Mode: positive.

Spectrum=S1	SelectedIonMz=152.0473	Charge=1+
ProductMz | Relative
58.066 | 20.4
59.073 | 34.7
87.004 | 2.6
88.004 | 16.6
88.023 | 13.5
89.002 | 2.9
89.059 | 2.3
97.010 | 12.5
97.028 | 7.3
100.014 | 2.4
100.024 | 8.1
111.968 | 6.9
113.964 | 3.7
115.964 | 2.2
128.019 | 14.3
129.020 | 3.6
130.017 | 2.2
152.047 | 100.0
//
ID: Not annotated. Retention time: 406 s.

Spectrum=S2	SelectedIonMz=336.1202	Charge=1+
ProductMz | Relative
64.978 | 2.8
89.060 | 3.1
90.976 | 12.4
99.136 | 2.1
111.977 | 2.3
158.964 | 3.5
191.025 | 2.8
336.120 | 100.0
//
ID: The ion is C18H19NNaO4+. Another ion of the same compound would help confirm this. Retention time: 406 s.

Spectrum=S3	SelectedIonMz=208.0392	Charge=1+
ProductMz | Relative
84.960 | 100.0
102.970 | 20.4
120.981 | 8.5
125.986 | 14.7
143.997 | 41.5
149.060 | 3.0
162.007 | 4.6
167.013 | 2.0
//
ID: Probably not a sample metabolite as such: calcium adduct ion, CaC7H10N3O2+. Confidence 0.80. Retention time: 407 s.

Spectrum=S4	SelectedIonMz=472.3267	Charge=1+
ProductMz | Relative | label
57.070 | 19.4 | C4H9+
64.978 | 40.0 | 
71.086 | 51.6 | C5H11+
85.101 | 28.8 | C6H13+
87.044 | 79.6 | C4H7O2+
89.060 | 21.7 | 
103.039 | 100.0 | C4H7O3+
121.065 | 46.2 | C8H9O+
131.071 | 19.5 | C6H11O3+
135.080 | 36.1 | C9H11O+
149.096 | 19.4 | C10H13O+
165.090 | 18.0 | C10H13O2+
177.091 | 28.7 | C11H13O2+
179.107 | 15.6 | C11H15O2+
197.117 | 63.3 | C11H17O3+
200.952 | 42.9 | 
265.143 | 23.9 | 
329.160 | 42.4 | C16H25O7+
//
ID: [M+NH4]+ of C25H42O7; a weak lead is CCCCCCCCCc1ccc(OCCOCCOCCOCCOCC(=O)O)cc1 or something close to it. Confidence 0.52. Retention time: 407 s.
Candidates for C25H42O7 [M+NH4]+, with the chance of each: CCCCCCCCCc1ccc(OCCOCCOCCOCCOCC(=O)O)cc1 (21%); CCC(C)CCC(CC)c1ccc(OCCOCCOCCOCCOCC(=O)O)cc1 (9%); CCCCCCC(C)(C)c1ccc(OCCOCCOCCOCCOCC(=O)O)cc1 (in silico) (5%); other (65%)

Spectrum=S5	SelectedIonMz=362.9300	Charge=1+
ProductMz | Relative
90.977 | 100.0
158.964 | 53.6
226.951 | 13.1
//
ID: Probably not a sample metabolite as such: salt cluster ion, C2H9O10SNa6+. Confidence 0.97. Retention time: 408 s.

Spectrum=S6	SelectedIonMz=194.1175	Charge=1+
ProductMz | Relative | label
58.066 | 18.4 | C3H8N+
107.049 | 3.1 | C7H7O+ (C4H9NO lost)
135.044 | 60.5 | C8H7O2+ (C3H9N lost)
136.047 | 2.4 | 
194.118 | 100.0 | C11H16NO2+ precursor
//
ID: Tentatively (4-carboxyphenyl)methyl-trimethylazanium, C[N+](C)(C)Cc1ccc(C(=O)O)cc1 (C11H16NO2, [M]+). Confidence 0.58. Retention time: 410 s.
Candidates for C11H16NO2 [M]+, with the chance of each: (4-carboxyphenyl)methyl-trimethylazanium, C[N+](C)(C)Cc1ccc(C(=O)O)cc1 (58%); (3-carboxyphenyl)methyl-trimethylazanium, C[N+](C)(C)Cc1cccc(C(=O)O)c1 (6%); other (36%)

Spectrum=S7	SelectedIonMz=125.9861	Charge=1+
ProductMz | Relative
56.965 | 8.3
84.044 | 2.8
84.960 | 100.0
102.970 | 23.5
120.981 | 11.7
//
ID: Probably not a sample metabolite as such: calcium adduct ion, CaC3H4NO2+. Confidence 0.65. Retention time: 411 s.

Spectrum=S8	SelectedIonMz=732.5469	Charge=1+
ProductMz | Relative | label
50.947 | 3.6 | 
53.028 | 3.8 | 
57.070 | 24.4 | C4H9+
71.086 | 9.3 | C5H11+
85.102 | 18.2 | C6H13+
89.060 | 100.0 | C4H9O2+
90.101 | 3.6 | 
101.037 | 4.2 | 
131.898 | 4.2 | 
133.086 | 32.0 | C6H13O3+
194.149 | 3.9 | 
285.731 | 4.0 | 
339.212 | 5.0 | C26H27+
//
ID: [M+NH4]+ of C36H74O13; a weak lead is CCCCCCCCCCCCOCCOCCOCCOCCOCCOCCOCCOCCOCCOCCOCCOCCO or something close to it. Likely class: Organooxygen compounds. Confidence 0.53. Retention time: 412 s.
Candidates for C36H74O13 [M+NH4]+, with the chance of each: CCCCCCCCCCCCOCCOCCOCCOCCOCCOCCOCCOCCOCCOCCOCCOCCO (53%); other (47%)

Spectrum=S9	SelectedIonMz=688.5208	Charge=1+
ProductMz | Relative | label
57.070 | 27.1 | C4H9+
71.086 | 27.6 | C5H11+
73.065 | 3.6 | 
74.108 | 4.0 | 
79.979 | 3.7 | 
80.947 | 3.8 | 
85.101 | 16.1 | C6H13+
87.044 | 17.0 | C4H7O2+
89.060 | 100.0 | C4H9O2+
98.940 | 3.7 | 
110.029 | 4.3 | 
117.091 | 9.2 | C6H13O2+
133.086 | 42.9 | C6H13O3+
177.112 | 9.3 | C8H17O4+
433.076 | 4.4 | 
567.123 | 5.3 | 
//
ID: [M+NH4]+ of C34H70O12; a weak lead is CCCCCCCCCCCCOCCOCCOCCOCCOCCOCCOCCOCCOCCOCCOCCO or something close to it. Likely class: Organooxygen compounds. Confidence 0.57. Retention time: 413 s.
Candidates for C34H70O12 [M+NH4]+, with the chance of each: CCCCCCCCCCCCOCCOCCOCCOCCOCCOCCOCCOCCOCCOCCOCCO (57%); other (43%)

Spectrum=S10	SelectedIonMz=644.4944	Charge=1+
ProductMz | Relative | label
57.070 | 10.7 | C4H9+
66.903 | 5.3 | 
71.086 | 11.7 | C5H11+
73.029 | 10.1 | C3H5O2+
85.101 | 12.9 | C6H13+
87.044 | 11.4 | C4H7O2+
89.060 | 100.0 | C4H9O2+
90.977 | 42.8 | 
129.987 | 8.7 | 
133.086 | 72.2 | C6H13O3+
158.964 | 14.0 | 
177.113 | 11.7 | C8H17O4+
222.190 | 7.0 | 
226.951 | 27.2 | 
441.230 | 8.9 | 
527.376 | 7.3 | C26H55O10+
594.321 | 6.9 | 
//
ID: [M+NH4]+ of C32H66O11; a weak lead is CCCCCCCCCCCCOCCOCCOCCOCCOCCOCCOCCOCCOCCOCCO or something close to it. Likely class: Organooxygen compounds. Confidence 0.64. Retention time: 415 s.
Candidates for C32H66O11 [M+NH4]+, with the chance of each: CCCCCCCCCCCCOCCOCCOCCOCCOCCOCCOCCOCCOCCOCCO (64%); other (36%)

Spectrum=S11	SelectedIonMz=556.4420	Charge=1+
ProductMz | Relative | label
57.070 | 21.3 | C4H9+
71.086 | 24.6 | C5H11+
73.065 | 4.9 | C4H9O+
80.948 | 13.7 | 
85.101 | 15.1 | C6H13+
87.044 | 3.9 | 
89.060 | 100.0 | C4H9O2+
90.977 | 13.8 | 
111.117 | 2.5 | 
117.091 | 3.0 | 
133.086 | 49.3 | C6H13O3+
158.964 | 5.5 | 
177.113 | 15.6 | C8H17O4+
216.924 | 13.0 | 
226.952 | 11.5 | 
371.225 | 2.8 | 
447.345 | 4.1 | 
539.416 | 3.6 | 
//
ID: [M+NH4]+ of C28H58O9; probably Octaethylene glycol monododecyl ether, CCCCCCCCCCCCOCCOCCOCCOCCOCCOCCOCCOCCO or a near isomer. Likely class: Organooxygen compounds. Confidence 0.73. Retention time: 416 s.
Candidates for C28H58O9 [M+NH4]+, with the chance of each: Octaethylene glycol monododecyl ether, CCCCCCCCCCCCOCCOCCOCCOCCOCCOCCOCCOCCO (73%); other (27%)

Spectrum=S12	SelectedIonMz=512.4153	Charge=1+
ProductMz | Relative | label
57.070 | 23.5 | C4H9+
64.978 | 4.4 | 
71.086 | 29.5 | C5H11+
73.065 | 4.4 | C4H9O+
85.101 | 24.3 | C6H13+
87.044 | 3.3 | 
89.060 | 100.0 | C4H9O2+
90.976 | 3.1 | 
97.101 | 3.6 | 
117.091 | 2.9 | 
133.086 | 57.2 | C6H13O3+
148.926 | 2.9 | 
177.112 | 12.2 | C8H17O4+
221.139 | 3.3 | 
257.246 | 4.0 | 
377.864 | 3.2 | 
457.251 | 3.0 | 
495.390 | 4.9 | C26H55O8+ (NH3 lost)
//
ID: [M+NH4]+ of C26H54O8; a weak lead is Dodecylheptaglycol, CCCCCCCCCCCCOCCOCCOCCOCCOCCOCCOCCO or something close to it. Likely class: Organooxygen compounds. Confidence 0.52. Retention time: 416 s.
Candidates for C26H54O8 [M+NH4]+, with the chance of each: Dodecylheptaglycol, CCCCCCCCCCCCOCCOCCOCCOCCOCCOCCOCCO (52%); other (48%)

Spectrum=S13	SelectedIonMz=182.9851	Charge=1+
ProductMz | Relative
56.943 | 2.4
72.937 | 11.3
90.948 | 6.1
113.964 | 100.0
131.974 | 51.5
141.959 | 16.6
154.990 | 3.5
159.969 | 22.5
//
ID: Likely inorganic or metal-containing ion. Confidence 0.80. Retention time: 416 s.

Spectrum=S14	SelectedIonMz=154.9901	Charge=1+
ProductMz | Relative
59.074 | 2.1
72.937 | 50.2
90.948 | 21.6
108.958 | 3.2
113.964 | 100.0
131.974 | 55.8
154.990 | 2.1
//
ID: Likely inorganic or metal-containing ion. Confidence 0.80. Retention time: 417 s.

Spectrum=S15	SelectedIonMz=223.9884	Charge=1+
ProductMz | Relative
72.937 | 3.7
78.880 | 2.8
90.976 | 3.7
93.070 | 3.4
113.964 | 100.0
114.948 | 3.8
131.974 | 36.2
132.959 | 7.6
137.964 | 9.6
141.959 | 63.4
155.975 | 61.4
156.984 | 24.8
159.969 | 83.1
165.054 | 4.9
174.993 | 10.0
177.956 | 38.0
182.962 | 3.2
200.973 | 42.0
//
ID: Likely inorganic or metal-containing ion. Confidence 0.80. Retention time: 418 s.

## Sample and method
MS platform: Q Exactive
Preparation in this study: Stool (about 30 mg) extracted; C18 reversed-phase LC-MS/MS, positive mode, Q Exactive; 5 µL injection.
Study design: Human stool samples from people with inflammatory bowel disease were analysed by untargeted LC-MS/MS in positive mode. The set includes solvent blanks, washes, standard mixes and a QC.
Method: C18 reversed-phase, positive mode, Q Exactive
Material: standard mix
Run type: standard
Title: SEED - Hyperbaric
Keywords: stool
